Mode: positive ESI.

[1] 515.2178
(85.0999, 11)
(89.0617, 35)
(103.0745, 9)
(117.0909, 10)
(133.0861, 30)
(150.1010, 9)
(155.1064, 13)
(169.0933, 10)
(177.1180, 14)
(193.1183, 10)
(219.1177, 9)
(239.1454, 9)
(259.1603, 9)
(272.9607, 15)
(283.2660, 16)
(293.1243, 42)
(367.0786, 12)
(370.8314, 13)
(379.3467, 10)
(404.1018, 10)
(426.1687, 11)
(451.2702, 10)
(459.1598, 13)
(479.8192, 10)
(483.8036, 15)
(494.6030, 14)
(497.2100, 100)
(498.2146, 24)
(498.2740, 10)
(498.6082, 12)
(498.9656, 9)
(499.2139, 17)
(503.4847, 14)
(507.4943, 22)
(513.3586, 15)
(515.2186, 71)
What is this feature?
Precursor loses H2O to 497.2100. Low-mass fragments fit 85.0999 C6H13+. No formula scored well. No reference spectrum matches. Eluted at 6.2 min.

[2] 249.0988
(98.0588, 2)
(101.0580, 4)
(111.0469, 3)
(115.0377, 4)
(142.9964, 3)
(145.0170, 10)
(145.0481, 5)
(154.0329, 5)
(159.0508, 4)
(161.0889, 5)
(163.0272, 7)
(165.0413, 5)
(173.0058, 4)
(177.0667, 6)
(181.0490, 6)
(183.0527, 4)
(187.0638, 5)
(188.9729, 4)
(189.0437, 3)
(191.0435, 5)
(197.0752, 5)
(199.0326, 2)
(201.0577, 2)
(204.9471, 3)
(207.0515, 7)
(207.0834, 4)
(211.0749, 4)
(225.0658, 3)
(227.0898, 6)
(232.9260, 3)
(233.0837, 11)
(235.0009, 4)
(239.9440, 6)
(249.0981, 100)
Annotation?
Precursor loses C3H6 to 207.0515. No formula scored well. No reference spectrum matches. Eluted at 2.2 min.

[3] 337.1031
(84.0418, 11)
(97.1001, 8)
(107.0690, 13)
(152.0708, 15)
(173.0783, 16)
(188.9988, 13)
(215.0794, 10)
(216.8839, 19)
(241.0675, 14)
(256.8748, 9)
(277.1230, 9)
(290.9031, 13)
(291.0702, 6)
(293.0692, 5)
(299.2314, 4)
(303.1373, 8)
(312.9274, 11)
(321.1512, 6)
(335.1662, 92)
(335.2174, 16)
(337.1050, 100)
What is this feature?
Low-mass fragments fit 107.0690 C4H11O3+, 97.1001 C7H13+. No formula scored well. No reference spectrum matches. Eluted at 1.8 min.

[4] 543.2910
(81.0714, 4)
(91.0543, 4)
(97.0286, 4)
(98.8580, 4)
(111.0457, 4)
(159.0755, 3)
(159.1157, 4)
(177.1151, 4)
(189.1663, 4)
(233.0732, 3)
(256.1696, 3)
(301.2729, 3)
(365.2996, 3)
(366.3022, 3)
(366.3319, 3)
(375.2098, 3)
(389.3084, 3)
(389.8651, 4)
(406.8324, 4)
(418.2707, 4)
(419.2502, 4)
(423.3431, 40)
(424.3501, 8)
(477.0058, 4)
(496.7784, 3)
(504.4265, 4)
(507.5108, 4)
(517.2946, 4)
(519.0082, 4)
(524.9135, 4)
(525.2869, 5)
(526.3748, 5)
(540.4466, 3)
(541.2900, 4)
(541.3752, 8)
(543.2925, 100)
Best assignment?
Low-mass fragments fit 111.0457 C6H7O2+, 81.0714 C6H9+. No formula scored well. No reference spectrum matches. Eluted at 7.4 min.

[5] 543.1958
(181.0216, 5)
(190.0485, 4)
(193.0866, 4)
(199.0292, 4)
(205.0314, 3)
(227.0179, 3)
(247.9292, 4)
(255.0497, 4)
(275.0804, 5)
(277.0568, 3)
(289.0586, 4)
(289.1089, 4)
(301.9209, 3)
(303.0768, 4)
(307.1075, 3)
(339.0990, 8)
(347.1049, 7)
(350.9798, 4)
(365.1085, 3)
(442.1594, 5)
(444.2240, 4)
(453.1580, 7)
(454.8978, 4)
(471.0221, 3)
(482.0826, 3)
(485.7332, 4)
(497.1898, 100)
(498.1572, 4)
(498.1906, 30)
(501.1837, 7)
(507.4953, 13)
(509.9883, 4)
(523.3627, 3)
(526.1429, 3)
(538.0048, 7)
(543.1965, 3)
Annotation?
Precursor loses CH2O2 to 497.1898. Ranked ion formulas (unconfirmed): C27H31N2O10+, score 0.12. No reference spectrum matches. Eluted at 2.3 min.

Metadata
Organism or sample type: Homo sapiens
MS platform: maXis
Clinical group: healthy
Material: facial skin swab
Method: C18 reverse phase, ESI positive, maXis
Extract: ethanol-water 1:1
Title: Shiseido skin samples
Accession: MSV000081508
